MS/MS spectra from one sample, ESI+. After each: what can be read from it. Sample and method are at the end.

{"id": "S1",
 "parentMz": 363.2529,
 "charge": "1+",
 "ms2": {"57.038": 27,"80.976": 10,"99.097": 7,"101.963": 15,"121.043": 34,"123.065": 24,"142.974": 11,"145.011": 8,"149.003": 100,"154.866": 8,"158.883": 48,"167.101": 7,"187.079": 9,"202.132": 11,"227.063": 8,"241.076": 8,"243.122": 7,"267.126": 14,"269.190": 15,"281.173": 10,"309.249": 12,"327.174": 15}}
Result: Tentative composition C22H35O4+. Much of the strong signal is not assigned to this ion. Observed at 9.3 min.

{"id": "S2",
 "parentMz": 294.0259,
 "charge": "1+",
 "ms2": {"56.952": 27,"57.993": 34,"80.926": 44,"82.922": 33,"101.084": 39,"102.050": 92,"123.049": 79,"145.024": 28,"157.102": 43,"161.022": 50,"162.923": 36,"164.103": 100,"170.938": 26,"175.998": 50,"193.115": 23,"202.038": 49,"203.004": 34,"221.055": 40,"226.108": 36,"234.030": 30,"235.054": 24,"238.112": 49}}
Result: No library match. No formula scored well. Observed at 9.3 min.

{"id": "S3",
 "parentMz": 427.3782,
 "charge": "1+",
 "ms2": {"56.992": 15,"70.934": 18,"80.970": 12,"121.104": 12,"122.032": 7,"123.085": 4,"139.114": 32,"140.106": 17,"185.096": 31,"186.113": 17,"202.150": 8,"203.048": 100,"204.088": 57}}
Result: Likely formula C26H50O4 ([M+H]+, ion C26H51O4+). Much of the strong signal is not assigned to this ion. Observed at 9.4 min.

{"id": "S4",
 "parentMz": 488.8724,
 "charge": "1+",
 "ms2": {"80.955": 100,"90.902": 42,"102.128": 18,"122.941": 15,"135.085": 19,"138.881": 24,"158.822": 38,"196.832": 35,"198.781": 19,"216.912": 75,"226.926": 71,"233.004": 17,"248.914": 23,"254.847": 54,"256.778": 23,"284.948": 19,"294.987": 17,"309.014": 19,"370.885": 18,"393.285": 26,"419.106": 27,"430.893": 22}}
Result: Likely inorganic or metal-containing ion. Observed at 9.3 min.

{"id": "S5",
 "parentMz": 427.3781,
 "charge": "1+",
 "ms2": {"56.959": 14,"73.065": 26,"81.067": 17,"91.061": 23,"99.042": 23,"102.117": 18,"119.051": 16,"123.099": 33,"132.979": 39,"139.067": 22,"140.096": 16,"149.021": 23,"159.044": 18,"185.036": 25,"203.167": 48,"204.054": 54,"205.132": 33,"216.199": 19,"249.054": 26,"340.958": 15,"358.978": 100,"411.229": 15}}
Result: Tentative composition C26H51O4+. A better scan would help confirm this. Much of the strong signal is not assigned to this ion. Observed at 9.4 min.

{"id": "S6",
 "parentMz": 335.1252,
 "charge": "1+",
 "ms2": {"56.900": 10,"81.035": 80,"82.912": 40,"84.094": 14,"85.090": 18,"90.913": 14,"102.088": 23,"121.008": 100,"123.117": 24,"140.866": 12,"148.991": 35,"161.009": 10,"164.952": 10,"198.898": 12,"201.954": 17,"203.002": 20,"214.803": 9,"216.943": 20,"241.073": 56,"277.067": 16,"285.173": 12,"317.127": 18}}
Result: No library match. No formula scored well. Observed at 9.3 min.

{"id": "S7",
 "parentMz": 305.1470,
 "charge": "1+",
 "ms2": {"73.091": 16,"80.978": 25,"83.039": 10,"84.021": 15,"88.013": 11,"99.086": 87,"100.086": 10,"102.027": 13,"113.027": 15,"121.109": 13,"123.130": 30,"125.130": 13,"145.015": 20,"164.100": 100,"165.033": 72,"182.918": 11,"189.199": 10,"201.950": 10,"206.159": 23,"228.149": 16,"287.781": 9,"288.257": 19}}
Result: Tentative composition C14H22N2NaO4+. A better scan would help confirm this. Much of the strong signal is not assigned to this ion. Observed at 9.4 min.

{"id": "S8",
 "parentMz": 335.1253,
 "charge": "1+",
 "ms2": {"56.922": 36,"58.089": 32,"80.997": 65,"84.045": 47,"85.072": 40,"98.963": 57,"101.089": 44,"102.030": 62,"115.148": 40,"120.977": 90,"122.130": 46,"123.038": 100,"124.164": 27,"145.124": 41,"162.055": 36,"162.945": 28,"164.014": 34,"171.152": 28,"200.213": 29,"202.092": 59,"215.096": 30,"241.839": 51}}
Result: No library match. No formula scored well. Observed at 9.4 min.

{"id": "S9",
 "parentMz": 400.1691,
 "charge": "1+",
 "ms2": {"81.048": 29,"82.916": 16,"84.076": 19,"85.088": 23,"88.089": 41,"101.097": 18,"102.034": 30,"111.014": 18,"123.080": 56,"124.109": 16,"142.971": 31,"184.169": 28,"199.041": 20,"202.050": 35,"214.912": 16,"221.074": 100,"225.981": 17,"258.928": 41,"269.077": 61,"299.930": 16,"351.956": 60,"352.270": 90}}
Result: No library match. No formula scored well. Observed at 9.4 min.

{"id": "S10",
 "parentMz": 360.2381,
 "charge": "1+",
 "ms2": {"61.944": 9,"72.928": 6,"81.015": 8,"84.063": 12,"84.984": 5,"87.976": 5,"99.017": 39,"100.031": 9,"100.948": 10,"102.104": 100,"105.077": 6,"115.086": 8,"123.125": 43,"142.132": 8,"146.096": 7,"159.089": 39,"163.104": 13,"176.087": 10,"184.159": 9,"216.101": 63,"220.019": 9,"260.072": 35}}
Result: Tentative composition C18H34NO6+. A better scan would help confirm this. Observed at 9.4 min.

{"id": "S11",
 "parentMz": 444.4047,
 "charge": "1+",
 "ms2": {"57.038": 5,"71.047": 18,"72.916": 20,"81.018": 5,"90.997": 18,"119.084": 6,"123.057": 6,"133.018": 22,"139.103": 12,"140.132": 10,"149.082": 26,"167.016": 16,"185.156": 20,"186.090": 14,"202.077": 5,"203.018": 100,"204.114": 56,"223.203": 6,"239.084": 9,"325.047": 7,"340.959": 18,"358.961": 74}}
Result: Tentative composition C26H54NO4+. Much of the strong signal is not assigned to this ion. Observed at 9.4 min.

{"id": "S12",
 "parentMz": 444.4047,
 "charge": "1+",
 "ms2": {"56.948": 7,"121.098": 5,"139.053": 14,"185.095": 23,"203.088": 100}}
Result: Tentative composition C26H54NO4+. This ion alone may not settle the call. Much of the strong signal is not assigned to this ion. Observed at 9.3 min.

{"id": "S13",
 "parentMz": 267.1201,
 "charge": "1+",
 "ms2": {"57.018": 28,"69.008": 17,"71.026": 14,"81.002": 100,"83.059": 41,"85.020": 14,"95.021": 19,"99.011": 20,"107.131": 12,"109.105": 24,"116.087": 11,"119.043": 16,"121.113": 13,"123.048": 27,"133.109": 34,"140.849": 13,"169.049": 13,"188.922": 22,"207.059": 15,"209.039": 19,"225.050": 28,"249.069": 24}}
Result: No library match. No formula scored well. Observed at 9.3 min.

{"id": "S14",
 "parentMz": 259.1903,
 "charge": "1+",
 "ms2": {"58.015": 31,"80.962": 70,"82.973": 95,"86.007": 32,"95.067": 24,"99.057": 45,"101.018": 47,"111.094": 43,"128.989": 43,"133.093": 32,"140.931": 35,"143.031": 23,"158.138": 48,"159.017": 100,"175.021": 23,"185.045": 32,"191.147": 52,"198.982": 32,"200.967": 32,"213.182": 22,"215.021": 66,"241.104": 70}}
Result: Tentative composition C14H27O4+. Much of the strong signal is not assigned to this ion. Observed at 9.3 min.

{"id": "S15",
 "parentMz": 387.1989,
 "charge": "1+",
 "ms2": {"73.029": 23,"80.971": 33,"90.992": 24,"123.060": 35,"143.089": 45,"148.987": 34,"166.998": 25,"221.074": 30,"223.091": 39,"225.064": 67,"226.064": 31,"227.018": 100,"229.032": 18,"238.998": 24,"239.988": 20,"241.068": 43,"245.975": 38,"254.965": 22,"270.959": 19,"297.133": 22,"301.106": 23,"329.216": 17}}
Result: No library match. No formula scored well. Observed at 9.4 min.

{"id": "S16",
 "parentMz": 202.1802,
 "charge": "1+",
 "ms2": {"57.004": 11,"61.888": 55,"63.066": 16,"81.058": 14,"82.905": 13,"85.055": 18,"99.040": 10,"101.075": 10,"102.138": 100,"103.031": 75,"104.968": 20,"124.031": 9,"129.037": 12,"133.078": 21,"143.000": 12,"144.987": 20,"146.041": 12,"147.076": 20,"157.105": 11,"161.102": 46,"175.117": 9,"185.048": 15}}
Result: Tentative composition C11H24NO2+. Much of the strong signal is not assigned to this ion. Observed at 9.3 min.

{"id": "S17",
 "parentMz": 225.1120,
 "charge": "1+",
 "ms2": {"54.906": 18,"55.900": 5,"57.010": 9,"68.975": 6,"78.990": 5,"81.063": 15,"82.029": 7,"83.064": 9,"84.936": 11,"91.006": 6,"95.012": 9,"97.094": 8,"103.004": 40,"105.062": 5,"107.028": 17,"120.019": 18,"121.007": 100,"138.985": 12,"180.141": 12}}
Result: Composition C12H17O4+; not identified further. A better scan would help confirm this. Much of the strong signal is not assigned to this ion. Observed at 9.3 min.

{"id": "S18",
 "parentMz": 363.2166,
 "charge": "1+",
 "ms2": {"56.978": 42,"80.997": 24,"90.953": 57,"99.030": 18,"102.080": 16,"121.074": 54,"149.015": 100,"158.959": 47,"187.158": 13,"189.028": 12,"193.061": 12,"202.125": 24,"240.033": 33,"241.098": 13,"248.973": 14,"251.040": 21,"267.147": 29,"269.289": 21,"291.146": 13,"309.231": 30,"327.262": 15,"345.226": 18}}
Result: Tentative composition C21H31O5+. A better scan would help confirm this. Much of the strong signal is not assigned to this ion. Observed at 9.4 min.

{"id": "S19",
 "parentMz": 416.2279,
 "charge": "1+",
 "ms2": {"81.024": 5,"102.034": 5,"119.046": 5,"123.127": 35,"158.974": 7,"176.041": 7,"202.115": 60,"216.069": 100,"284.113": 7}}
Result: Composition C20H34NO8+; not identified further. A better scan would help confirm this. Much of the strong signal is not assigned to this ion. Observed at 9.4 min.

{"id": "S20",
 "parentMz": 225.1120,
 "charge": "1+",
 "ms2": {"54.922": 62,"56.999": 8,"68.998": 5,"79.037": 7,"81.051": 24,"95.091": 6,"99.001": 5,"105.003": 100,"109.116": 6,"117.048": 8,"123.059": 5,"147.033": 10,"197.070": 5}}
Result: Composition C12H17O4+; not identified further. A better scan would help confirm this. Much of the strong signal is not assigned to this ion. Observed at 9.3 min.

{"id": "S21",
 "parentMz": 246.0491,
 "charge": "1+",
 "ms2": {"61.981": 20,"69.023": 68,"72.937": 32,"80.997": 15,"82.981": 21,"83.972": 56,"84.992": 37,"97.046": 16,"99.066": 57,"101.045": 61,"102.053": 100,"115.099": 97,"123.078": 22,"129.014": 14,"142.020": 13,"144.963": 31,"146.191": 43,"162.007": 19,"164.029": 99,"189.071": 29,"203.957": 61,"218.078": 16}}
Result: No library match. No formula scored well. Observed at 9.4 min.

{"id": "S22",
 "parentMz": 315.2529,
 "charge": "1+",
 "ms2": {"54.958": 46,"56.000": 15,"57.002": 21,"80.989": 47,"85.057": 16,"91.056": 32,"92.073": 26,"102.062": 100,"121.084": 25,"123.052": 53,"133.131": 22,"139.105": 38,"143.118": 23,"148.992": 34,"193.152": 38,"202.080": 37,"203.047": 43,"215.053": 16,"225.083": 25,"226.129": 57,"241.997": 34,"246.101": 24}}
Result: Tentative composition C18H35O4+. Much of the strong signal is not assigned to this ion. Observed at 9.4 min.

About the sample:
Source: Homo sapiens
MS platform: Orbitrap Eclipse
Material: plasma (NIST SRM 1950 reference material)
Method: MS/MS in quadrupole linear ion trap
Title: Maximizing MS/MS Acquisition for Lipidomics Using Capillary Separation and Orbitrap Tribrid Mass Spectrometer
Keywords: lipidomics, nanoLC, tribrid instrument
MassIVE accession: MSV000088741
